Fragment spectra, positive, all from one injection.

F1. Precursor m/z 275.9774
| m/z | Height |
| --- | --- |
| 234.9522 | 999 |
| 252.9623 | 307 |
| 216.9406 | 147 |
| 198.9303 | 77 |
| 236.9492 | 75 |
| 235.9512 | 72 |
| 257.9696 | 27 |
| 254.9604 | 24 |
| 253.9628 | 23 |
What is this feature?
Likely inorganic or metal-containing ion. Estimated probability 0.80. Retention time: 2.8 min.

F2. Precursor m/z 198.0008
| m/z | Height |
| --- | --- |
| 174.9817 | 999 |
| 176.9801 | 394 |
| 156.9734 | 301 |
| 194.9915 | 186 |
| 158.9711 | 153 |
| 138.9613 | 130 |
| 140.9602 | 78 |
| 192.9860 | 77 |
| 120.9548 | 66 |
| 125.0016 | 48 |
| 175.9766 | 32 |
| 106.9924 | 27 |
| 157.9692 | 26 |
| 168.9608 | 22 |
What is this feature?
Likely inorganic or metal-containing ion. Estimated probability 0.80. Retention time: 2.9 min.

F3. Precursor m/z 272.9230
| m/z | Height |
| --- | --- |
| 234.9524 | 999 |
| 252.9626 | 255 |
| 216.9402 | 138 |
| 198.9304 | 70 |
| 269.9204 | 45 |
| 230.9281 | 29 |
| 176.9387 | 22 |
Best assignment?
Likely inorganic or metal-containing ion. Estimated probability 0.80. Retention time: 3.0 min.

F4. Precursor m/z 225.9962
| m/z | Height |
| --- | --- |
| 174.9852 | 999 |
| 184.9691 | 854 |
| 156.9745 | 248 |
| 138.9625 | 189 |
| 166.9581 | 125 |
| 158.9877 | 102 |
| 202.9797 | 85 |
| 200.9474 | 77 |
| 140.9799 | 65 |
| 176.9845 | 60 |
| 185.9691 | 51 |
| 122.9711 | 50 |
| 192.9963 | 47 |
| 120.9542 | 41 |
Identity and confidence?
Likely inorganic or metal-containing ion. Estimated probability 0.80. Retention time: 2.8 min.

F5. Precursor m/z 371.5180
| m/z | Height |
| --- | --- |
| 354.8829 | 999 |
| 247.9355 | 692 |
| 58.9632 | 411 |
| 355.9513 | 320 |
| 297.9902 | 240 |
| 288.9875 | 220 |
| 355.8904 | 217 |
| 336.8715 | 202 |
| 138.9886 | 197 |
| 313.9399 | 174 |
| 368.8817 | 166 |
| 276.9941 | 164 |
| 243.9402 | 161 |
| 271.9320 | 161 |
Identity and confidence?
Likely inorganic or metal-containing ion. A better scan would help confirm this. Estimated probability 0.72. Retention time: 3.0 min.

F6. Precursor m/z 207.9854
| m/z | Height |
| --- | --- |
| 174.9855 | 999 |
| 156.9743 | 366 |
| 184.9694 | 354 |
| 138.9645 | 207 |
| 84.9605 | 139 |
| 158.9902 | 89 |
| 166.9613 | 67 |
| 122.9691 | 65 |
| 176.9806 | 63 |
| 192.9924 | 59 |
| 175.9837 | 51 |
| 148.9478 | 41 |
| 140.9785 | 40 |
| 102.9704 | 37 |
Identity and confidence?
Likely inorganic or metal-containing ion. Estimated probability 0.80. Retention time: 2.9 min.

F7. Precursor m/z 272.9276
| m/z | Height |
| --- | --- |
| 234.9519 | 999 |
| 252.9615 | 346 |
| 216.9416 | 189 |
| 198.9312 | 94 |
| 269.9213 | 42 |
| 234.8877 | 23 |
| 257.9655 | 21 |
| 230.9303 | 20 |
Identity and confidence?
Likely inorganic or metal-containing ion. Estimated probability 0.80. Retention time: 2.8 min.

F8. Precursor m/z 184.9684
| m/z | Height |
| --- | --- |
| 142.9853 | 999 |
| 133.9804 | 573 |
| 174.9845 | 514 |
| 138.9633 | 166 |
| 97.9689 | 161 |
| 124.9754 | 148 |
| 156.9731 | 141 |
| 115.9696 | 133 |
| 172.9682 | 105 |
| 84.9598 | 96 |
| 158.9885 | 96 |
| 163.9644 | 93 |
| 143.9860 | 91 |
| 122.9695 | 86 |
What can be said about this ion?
Likely inorganic or metal-containing ion. Estimated probability 0.80. Retention time: 2.8 min.

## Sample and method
Sample origin: Mus musculus
Acquired on: impact
Preparation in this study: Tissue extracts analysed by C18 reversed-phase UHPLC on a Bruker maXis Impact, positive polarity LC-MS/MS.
Run details: treatment: GBS colonization; material: cervix; method: C18 RP-UHPLC positive maXis Impact
Repository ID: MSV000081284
